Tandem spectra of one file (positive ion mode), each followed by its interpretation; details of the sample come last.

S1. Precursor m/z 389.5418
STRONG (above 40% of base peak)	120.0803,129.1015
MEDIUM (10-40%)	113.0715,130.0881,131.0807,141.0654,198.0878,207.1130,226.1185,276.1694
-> Fragments with one fitting formula: 141.0654 C6H9N2O2+, 131.0807 C5H11N2O2+, 120.0803 C8H10N+, 113.0715 C5H9N2O+. Observed at 2.3 min.

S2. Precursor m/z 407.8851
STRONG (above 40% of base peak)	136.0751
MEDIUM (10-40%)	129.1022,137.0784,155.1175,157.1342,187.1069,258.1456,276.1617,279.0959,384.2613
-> Fragments with one fitting formula: 157.1342 C8H17N2O+, 129.1022 C6H13N2O+. Observed at 2.3 min.

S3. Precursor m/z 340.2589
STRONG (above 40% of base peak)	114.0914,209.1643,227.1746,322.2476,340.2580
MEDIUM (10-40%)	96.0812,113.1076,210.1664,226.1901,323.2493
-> [M+H]+ of C18H33N3O3, probably O=C1CCCCCNC(=O)CCCCCNC(=O)CCCCCN1. Class: Lactams. (p = 0.73). Observed at 2.5 min.
Possible structures for C18H33N3O3 [M+H]+ (probability): O=C1CCCCCNC(=O)CCCCCNC(=O)CCCCCN1 (73%) | not listed (27%)
Fragment ions: m/z 96.0812 C6H10N+ | m/z 113.1076 C6H13N2+ | m/z 114.0914 C6H12NO+ | m/z 209.1643 C12H21N2O+ | m/z 226.1901 C12H24N3O+ | m/z 227.1746 C12H23N2O2+ | m/z 322.2476 C18H32N3O2+ | m/z 340.2580 C18H34N3O3+ precursor

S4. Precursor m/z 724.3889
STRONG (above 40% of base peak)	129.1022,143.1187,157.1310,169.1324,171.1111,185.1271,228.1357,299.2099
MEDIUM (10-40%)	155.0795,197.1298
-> Fragments with one fitting formula: 129.1022 C6H13N2O+. Observed at 2.5 min.

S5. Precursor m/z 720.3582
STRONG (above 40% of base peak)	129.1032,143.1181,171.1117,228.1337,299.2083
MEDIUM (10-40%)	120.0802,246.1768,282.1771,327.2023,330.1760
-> Fragments with one fitting formula: 143.1181 C7H15N2O+, 120.0802 C8H10N+. Observed at 2.5 min.

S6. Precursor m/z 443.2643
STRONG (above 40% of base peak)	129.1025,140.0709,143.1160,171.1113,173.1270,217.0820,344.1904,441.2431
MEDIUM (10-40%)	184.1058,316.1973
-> Fragments with one fitting formula: 140.0709 C7H10NO2+, 129.1025 C6H13N2O+. Observed at 2.5 min.

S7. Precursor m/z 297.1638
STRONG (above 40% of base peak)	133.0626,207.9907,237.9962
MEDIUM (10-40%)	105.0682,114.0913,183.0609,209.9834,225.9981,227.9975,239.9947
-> Fragments with one fitting formula: 114.0913 C6H12NO+. Observed at 3.0 min.

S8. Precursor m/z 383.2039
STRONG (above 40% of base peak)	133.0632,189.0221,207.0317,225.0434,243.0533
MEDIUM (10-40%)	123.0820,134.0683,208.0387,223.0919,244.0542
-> No confident match or formula. Observed at 3.4 min.

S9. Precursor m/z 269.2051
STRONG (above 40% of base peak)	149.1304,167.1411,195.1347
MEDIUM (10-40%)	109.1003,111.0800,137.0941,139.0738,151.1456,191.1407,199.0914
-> Fragments with one fitting formula: 109.1003 C8H13+. Observed at 3.9 min.

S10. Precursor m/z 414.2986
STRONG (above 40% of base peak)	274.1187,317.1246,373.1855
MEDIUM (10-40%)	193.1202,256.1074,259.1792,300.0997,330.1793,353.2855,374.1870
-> Best ion formula, uncertain: C26H40NO3+. Some main peaks are unassigned, so the spectrum may be mixed. Observed at 4.1 min.

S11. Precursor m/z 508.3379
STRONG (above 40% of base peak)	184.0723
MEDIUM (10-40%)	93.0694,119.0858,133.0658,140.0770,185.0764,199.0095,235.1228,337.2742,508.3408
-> Best ion formula, uncertain: C25H51NO7P+. Class: Glycerophospholipids. (p = 0.52). Observed at 5.6 min.
Fragment ions: m/z 93.0694 C7H9+ | m/z 119.0858 C9H11+ | m/z 184.0723 C5H15NO4P+ | m/z 337.2742 C21H37O3+ | m/z 508.3408 C25H51NO7P+ precursor

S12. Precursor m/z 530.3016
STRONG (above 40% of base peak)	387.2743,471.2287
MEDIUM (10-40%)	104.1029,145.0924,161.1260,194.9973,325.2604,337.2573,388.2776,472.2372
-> Mass differences fit C3H9N to 471.2287. Observed at 5.8 min.

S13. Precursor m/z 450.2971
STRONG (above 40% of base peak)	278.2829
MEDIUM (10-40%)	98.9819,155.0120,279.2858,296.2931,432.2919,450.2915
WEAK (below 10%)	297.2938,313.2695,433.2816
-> Best ion formula, uncertain: C22H45NO6P+. (p = 0.79). Observed at 5.9 min.
Fragment ions: m/z 278.2829 C19H36N+ | m/z 296.2931 C19H38NO+

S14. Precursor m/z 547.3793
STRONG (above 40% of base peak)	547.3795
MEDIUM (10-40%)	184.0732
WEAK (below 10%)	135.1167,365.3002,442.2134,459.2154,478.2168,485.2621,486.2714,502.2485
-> Fragments with one fitting formula: 135.1167 C10H15+. Observed at 6.4 min.

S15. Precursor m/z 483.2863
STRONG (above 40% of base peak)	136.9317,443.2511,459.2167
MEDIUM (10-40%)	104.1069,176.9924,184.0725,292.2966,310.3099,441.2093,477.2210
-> Fragments with one fitting formula: 104.1069 C5H14NO+. Observed at 6.4 min.

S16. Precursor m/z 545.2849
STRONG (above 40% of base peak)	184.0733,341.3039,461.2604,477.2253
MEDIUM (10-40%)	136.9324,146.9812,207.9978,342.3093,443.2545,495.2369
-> Mass differences fit C5H8 to 477.2253. Observed at 6.6 min.

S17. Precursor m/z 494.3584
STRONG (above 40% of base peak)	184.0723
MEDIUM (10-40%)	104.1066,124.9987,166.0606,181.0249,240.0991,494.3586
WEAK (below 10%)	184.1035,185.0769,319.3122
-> Likely the lipid LPC O-17:1 (C25H52NO6P, [M+H]+). (p = 0.76). Observed at 6.6 min.
Fragment ions: m/z 104.1066 C5H14NO+ | m/z 124.9987 C2H6O4P+ | m/z 181.0249 C5H10O5P+ | m/z 184.0723 C5H15NO4P+ | m/z 240.0991 C8H19NO5P+ | m/z 494.3586 C25H53NO6P+ precursor

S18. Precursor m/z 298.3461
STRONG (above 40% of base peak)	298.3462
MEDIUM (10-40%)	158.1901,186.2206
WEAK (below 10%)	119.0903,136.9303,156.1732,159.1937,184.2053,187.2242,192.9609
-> Best ion formula, uncertain: C20H44N+. This scan alone may not settle the call. (p = 0.89). Observed at 6.7 min.
Fragment ions: m/z 158.1901 C10H24N+ | m/z 184.2053 C12H26N+ | m/z 186.2206 C12H28N+ | m/z 298.3462 C20H44N+ precursor

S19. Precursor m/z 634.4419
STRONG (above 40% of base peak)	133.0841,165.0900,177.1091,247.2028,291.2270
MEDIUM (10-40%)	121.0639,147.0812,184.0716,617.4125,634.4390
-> Unknown. Observed at 6.8 min.

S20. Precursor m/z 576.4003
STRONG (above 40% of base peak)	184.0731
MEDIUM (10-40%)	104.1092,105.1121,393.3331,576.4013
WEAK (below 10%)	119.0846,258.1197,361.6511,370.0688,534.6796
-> C30H59NO7P+; most likely C30H58NO7P as [M+H]+. No structure assigned. Class: Glycerophospholipids. (p = 0.81). Observed at 7.3 min.
Fragment ions: m/z 119.0846 C9H11+ | m/z 184.0731 C5H15NO4P+ | m/z 576.4013 C30H59NO7P+ precursor

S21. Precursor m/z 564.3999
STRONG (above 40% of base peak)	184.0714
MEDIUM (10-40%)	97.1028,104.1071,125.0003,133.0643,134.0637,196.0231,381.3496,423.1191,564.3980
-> Best ion formula, uncertain: C29H59NO7P+. Observed at 7.5 min.

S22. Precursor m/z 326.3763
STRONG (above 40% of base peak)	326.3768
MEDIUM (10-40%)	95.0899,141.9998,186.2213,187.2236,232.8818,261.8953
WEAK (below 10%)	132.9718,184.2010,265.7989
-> Best ion formula, uncertain: C22H48N+. Observed at 7.5 min.

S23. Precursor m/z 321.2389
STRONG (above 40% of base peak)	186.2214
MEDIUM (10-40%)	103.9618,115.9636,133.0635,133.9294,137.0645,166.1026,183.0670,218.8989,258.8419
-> Unassigned. Observed at 7.6 min.

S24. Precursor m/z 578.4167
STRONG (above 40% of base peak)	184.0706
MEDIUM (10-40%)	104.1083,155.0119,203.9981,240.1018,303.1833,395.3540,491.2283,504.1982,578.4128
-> Best ion formula, uncertain: C30H61NO7P+. Observed at 7.9 min.

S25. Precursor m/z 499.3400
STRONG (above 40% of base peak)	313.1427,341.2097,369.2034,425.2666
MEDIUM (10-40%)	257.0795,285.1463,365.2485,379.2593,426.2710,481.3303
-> Best ion formula, uncertain: C31H47O5+. (p = 0.88). Observed at 9.1 min.
Fragment ions: m/z 257.0795 C15H13O4+ | m/z 313.1427 C19H21O4+ | m/z 341.2097 C22H29O3+ | m/z 365.2485 C25H33O2+ | m/z 425.2666 C27H37O4+ | m/z 481.3303 C31H45O4+

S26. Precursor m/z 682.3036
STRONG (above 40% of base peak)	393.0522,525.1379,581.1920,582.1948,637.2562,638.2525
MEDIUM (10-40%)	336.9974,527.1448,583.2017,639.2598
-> No confident match or formula. Observed at 9.7 min.

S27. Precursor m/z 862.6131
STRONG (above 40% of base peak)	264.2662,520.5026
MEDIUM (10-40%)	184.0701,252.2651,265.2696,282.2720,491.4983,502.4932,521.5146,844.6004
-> Best ion formula, uncertain: C46H89NO11P+. Observed at 10.7 min.

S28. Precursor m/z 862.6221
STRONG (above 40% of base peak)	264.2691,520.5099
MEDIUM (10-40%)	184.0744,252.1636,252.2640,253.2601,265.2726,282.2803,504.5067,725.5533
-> C46H88NO13+; most likely C46H87NO13 as [M+H]+. No structure assigned. Observed at 10.7 min.

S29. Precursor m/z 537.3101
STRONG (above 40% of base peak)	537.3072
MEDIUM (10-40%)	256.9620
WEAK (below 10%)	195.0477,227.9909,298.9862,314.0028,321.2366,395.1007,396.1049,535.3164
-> Best ion formula, uncertain: C31H47NaO4P+. Another ion of the same compound would help confirm this. Observed at 11.0 min.

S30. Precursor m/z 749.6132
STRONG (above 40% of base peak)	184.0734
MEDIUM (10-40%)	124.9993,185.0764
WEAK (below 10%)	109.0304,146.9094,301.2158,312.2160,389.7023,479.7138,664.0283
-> A weak lead: PC O-33:1, C41H82NO7P, [M+NH4]+. (p = 0.61). Observed at 11.3 min.
Fragment ions: m/z 124.9993 C2H6O4P+ | m/z 184.0734 C5H15NO4P+ | m/z 301.2158 C20H29O2+ | m/z 312.2160 C17H30NO4+

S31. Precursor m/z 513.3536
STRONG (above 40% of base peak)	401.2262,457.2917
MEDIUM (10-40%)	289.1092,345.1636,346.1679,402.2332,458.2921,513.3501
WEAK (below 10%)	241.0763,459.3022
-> Mass differences fit C4H8 to 457.2917. Observed at 12.0 min.

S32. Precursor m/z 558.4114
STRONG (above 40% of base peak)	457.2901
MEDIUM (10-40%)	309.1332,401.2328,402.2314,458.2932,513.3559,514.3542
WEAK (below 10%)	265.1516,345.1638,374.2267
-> Mass differences fit C2H7N to 513.3559. Observed at 12.0 min.

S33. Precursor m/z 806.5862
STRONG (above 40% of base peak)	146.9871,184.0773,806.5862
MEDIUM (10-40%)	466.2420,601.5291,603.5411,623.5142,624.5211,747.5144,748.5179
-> Mass differences fit C3H9N to 747.5144. Observed at 12.5 min.

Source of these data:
Species: Homo sapiens
Acquired on: maXis
Study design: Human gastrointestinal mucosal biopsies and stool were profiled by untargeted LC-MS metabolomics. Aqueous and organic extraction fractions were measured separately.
Preparation in this study: 2013 protocol into aqueous and organic fractions; UPLC-QTOF MS on a maXis instrument.
Material: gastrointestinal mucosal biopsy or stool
Method: organic extract, maXis
Data set: Human dataset
Keywords: Human, Gastrointestinal tract
MassIVE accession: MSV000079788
